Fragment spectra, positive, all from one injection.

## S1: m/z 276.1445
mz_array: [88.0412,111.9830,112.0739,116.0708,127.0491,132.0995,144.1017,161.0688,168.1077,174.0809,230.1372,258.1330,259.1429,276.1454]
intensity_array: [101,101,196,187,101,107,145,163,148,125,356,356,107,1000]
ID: Composition C12H22NO6+; not identified further. This scan alone may not settle the call. tR 0.7 min.

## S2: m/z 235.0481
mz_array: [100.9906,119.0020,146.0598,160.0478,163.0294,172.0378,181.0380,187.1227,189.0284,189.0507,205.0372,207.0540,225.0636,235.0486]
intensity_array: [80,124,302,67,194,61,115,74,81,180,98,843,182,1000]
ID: Likely metal adduct ion. This scan alone may not settle the call. tR 0.7 min.

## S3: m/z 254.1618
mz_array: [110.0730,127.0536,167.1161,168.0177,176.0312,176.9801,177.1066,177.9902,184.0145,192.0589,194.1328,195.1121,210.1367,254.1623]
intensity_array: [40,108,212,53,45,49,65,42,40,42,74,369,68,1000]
ann: [null,null,"C7H13N5+•",null,null,null,null,null,null,null,null,"C8H13N5O+•",null,"precursor"]
ID: C11H20N5O2+; most likely C11H19N5O2 as [M+H]+. No structure assigned. This scan alone may not settle the call. tR 0.7 min.
Ranked candidates for C11H19N5O2 [M+H]+: Verpacamide A, NC(N)=NCCCC1NC(=O)C2CCCN2C1=O: 0.36 | something else: 0.64

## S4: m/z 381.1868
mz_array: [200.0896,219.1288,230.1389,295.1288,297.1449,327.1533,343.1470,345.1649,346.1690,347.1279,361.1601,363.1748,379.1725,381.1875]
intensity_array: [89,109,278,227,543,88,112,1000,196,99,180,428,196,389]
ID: C15H29N2O9+; most likely C15H28N2O9 as [M+H]+. No structure assigned. tR 0.8 min.

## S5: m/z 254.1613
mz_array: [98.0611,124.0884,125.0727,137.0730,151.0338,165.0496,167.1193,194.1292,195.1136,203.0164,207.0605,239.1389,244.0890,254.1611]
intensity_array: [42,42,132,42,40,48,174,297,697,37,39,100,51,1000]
ann: ["C5H8NO+",null,null,null,null,null,null,"C10H16N3O+ loss of CH4N2O","C10H15N2O2+ loss of CH5N3",null,null,"C10H17N5O2+•",null,"precursor"]
ID: [M+H]+ of C11H19N5O2; a weak lead is Verpacamide A, NC(N)=NCCCC1NC(=O)C2CCCN2C1=O or something close to it. Likely class: Carboxylic acids and derivatives. This scan alone may not settle the call. tR 0.8 min.
Ranked candidates for C11H19N5O2 [M+H]+: Verpacamide A, NC(N)=NCCCC1NC(=O)C2CCCN2C1=O: 0.62 | something else: 0.38

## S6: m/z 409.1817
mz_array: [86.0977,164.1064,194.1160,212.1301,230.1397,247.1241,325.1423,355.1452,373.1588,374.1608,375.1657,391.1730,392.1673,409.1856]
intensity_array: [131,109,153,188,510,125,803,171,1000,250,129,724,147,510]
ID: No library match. No confident formula. Mass differences fit H2O to 391.1730. tR 0.8 min.

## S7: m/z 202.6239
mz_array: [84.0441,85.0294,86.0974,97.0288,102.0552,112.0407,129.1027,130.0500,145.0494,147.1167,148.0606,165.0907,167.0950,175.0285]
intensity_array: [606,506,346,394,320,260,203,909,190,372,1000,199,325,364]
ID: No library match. No confident formula. tR 0.8 min.

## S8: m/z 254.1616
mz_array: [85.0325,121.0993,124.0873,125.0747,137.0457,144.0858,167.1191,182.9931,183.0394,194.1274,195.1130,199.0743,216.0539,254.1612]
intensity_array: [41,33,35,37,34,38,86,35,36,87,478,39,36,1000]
ann: [null,null,"C6H10N3+",null,"C5H5N4O+",null,"C9H15N2O+ loss of C2H5N3O",null,null,null,"C10H15N2O2+ loss of CH5N3",null,null,"precursor"]
ID: Ion formula probably C11H20N5O2+. This scan alone may not settle the call. tR 0.8 min.
Ranked candidates for C11H19N5O2 [M+H]+: Verpacamide A, NC(N)=NCCCC1NC(=O)C2CCCN2C1=O: 0.32 | something else: 0.68

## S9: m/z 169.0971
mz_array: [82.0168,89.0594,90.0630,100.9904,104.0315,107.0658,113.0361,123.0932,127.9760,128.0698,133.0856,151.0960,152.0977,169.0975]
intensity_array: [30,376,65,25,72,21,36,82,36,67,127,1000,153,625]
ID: Composition C8H13N2O2+; not identified further. This scan alone may not settle the call. Much of the strong signal is not assigned to this ion. tR 0.8 min.

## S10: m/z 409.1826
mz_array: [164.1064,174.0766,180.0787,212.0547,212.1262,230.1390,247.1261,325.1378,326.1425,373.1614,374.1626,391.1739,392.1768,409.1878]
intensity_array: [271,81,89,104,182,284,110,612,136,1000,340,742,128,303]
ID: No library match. No confident formula. Mass differences fit H2O to 391.1739, 2 H2O to 373.1614. Small ions: 174.0766 C7H12NO4+. tR 0.8 min.

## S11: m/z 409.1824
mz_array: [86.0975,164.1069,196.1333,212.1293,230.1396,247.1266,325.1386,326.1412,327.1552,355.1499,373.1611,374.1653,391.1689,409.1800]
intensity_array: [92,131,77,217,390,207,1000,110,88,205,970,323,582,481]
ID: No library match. No confident formula. Mass differences fit 2 H2O to 373.1611. Small ions: 164.1069 C10H14NO+. tR 0.8 min.

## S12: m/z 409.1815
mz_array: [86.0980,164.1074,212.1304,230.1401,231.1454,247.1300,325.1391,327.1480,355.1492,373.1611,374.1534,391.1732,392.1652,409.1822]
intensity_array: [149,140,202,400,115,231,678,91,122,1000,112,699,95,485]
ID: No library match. No confident formula. Mass differences fit 2 H2O to 373.1611, C6H10O5 to 247.1300. Small ions: 164.1074 C10H14NO+. tR 0.8 min.

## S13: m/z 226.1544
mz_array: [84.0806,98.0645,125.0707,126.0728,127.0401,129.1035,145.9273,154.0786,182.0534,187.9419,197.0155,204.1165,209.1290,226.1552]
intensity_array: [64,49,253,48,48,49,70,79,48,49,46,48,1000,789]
ann: ["C5H10N+",null,"C6H9N2O+",null,null,null,null,null,null,null,null,null,"C11H17N2O2+ loss of NH3","precursor"]
ID: C11H20N3O2+; most likely C11H19N3O2 as [M+H]+. No structure assigned. This scan alone may not settle the call. tR 0.8 min.

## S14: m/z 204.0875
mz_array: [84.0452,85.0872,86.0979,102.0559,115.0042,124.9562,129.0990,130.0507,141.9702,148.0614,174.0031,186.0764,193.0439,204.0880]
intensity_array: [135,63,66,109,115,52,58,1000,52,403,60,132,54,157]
ann: ["C4H6NO+",null,null,"C4H8NO2+",null,null,null,"C5H8NO3+ loss of C3H6O2",null,"C5H10NO4+ loss of C3H4O",null,"C8H12NO4+ loss of H2O",null,"precursor"]
ID: Ion formula probably C8H14NO5+. This scan alone may not settle the call. tR 0.8 min.

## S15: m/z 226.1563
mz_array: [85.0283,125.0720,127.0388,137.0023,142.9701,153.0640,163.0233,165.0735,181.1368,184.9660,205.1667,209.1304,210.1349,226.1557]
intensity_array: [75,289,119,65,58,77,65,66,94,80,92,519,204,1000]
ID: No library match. No confident formula. Mass differences fit NH3 to 209.1304. Small ions: 85.0283 C4H5O2+. tR 0.9 min.

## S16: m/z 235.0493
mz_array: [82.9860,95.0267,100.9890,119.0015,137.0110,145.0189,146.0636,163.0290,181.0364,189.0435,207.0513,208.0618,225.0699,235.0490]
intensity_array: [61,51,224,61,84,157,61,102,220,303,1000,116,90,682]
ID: Likely metal adduct ion. tR 0.9 min.

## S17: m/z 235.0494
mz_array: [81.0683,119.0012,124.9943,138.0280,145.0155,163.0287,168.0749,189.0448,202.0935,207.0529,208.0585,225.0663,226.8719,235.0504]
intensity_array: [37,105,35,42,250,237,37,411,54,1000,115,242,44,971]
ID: Likely metal adduct ion. tR 0.9 min.

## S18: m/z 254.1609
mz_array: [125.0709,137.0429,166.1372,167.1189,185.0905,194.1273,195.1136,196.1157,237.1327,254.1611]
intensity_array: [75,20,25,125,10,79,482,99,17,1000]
ann: ["C6H9N2O+",null,null,"C9H15N2O+ loss of C2H5N3O",null,null,"C10H15N2O2+ loss of CH5N3",null,null,"precursor"]
ID: [M+H]+ of C11H19N5O2; a weak lead is Verpacamide A, NC(N)=NCCCC1NC(=O)C2CCCN2C1=O or something close to it. Likely class: Carboxylic acids and derivatives. tR 1.0 min.
Ranked candidates for C11H19N5O2 [M+H]+: Verpacamide A, NC(N)=NCCCC1NC(=O)C2CCCN2C1=O: 0.58 | something else: 0.42

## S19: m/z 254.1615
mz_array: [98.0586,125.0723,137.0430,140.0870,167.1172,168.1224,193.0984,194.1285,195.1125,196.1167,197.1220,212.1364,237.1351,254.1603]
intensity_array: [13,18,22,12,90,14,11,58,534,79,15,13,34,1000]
ann: [null,null,null,null,null,null,null,"C10H16N3O+ loss of CH4N2O","C10H15N2O2+ loss of CH5N3",null,null,null,"C11H17N4O2+ loss of NH3","precursor"]
ID: [M+H]+ of C11H19N5O2; a weak lead is Verpacamide A, NC(N)=NCCCC1NC(=O)C2CCCN2C1=O or something close to it. Likely class: Carboxylic acids and derivatives. tR 1.0 min.
Ranked candidates for C11H19N5O2 [M+H]+: Verpacamide A, NC(N)=NCCCC1NC(=O)C2CCCN2C1=O: 0.57 | something else: 0.43

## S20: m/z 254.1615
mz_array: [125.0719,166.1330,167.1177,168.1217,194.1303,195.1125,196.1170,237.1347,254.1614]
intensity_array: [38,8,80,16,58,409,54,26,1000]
ann: ["C6H9N2O+",null,"C9H15N2O+ loss of C2H5N3O",null,null,"C10H15N2O2+ loss of CH5N3",null,"C11H17N4O2+ loss of NH3","precursor"]
ID: [M+H]+ of C11H19N5O2; a weak lead is Verpacamide A, NC(N)=NCCCC1NC(=O)C2CCCN2C1=O or something close to it. Likely class: Carboxylic acids and derivatives. tR 1.0 min.
Ranked candidates for C11H19N5O2 [M+H]+: Verpacamide A, NC(N)=NCCCC1NC(=O)C2CCCN2C1=O: 0.59 | something else: 0.41

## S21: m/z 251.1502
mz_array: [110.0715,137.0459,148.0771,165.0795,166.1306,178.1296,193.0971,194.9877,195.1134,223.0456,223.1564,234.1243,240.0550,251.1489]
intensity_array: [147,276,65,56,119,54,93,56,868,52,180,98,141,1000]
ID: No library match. Candidate ion formulas, none certain: C12H19N4O2+ (46% of fragment height). If C12H19N4O2+: peaks explained: 234.1243 C12H16N3O2+, 223.1564 C11H19N4O+, 195.1134 C10H15N2O2+, 193.0971 C10H13N2O2+, 137.0459 C5H5N4O+, 110.0715 C5H8N3+. Mass differences fit NH3 to 234.1243, CO to 223.1564. tR 1.0 min.

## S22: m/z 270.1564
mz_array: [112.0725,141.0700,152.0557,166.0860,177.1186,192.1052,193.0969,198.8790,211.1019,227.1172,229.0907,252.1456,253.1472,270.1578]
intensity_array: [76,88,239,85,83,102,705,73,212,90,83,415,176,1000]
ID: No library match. No confident formula. Mass differences fit H2O to 252.1456. tR 1.0 min.

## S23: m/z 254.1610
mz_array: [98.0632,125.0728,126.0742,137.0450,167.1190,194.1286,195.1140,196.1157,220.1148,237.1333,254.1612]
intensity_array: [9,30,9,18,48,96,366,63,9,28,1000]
ann: [null,null,null,"C5H5N4O+","C9H15N2O+ loss of C2H5N3O","C10H16N3O+ loss of CH4N2O","C10H15N2O2+ loss of CH5N3",null,null,null,"precursor"]
ID: [M+H]+ of C11H19N5O2; a weak lead is Verpacamide A, NC(N)=NCCCC1NC(=O)C2CCCN2C1=O or something close to it. Likely class: Carboxylic acids and derivatives. tR 1.0 min.
Ranked candidates for C11H19N5O2 [M+H]+: Verpacamide A, NC(N)=NCCCC1NC(=O)C2CCCN2C1=O: 0.59 | something else: 0.41

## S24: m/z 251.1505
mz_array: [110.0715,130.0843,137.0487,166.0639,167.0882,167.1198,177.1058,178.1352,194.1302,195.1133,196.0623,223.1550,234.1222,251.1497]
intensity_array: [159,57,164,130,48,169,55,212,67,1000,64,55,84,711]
ann: ["C5H8N3+",null,null,null,null,null,null,null,null,"C10H15N2O2+ loss of C2H4N2",null,"C11H19N4O+ loss of CO",null,"precursor"]
ID: C12H19N4O2+; most likely C12H18N4O2 as [M+H]+. No structure assigned. This scan alone may not settle the call. tR 1.0 min.
Ranked candidates for C12H18N4O2 [M+H]+: Cyclo(histidyl-leucyl), CC(C)CC1NC(=O)C(Cc2cnc[nH]2)NC1=O: 0.18 | something else: 0.82

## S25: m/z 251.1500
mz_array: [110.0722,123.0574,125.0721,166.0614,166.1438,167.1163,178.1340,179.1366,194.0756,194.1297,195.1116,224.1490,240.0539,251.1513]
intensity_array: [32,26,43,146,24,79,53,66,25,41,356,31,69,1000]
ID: Composition C12H19N4O2+; not identified further. This scan alone may not settle the call. tR 1.0 min.

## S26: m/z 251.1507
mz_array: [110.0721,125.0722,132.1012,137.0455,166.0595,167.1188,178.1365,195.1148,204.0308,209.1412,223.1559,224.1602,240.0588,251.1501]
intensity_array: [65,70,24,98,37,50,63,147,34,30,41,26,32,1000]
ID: Composition C12H19N4O2+; not identified further. This scan alone may not settle the call. tR 1.1 min.

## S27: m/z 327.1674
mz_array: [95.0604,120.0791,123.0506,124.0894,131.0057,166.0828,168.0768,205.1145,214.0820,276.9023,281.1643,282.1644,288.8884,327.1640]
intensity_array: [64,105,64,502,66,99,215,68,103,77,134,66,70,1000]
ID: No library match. No confident formula. Mass differences fit C8H13NO5 to 124.0894. Small ions: 168.0768 C7H10N3O2+, 95.0604 C5H7N2+. tR 1.1 min.

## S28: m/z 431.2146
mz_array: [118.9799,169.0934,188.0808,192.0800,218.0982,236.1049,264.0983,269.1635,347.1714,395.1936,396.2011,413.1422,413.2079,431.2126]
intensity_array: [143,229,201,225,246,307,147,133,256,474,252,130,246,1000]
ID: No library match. No confident formula. Mass differences fit 2 H2O to 395.1936. tR 1.1 min.

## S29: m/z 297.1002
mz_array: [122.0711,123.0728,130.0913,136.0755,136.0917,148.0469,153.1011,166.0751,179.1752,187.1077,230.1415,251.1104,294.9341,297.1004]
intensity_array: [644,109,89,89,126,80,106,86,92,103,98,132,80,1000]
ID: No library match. No confident formula. Small ions: 136.0755 C8H10NO+, 122.0711 C6H8N3+. tR 1.1 min.

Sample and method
Source: Homo sapiens
Mass spectrometer: maXis impact HD
Material: stool (fecal swab)
Extract: 90% ethanol-water
Method: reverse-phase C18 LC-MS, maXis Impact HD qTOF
Data set: American Gut Phase 1 - Metabolomics
Repository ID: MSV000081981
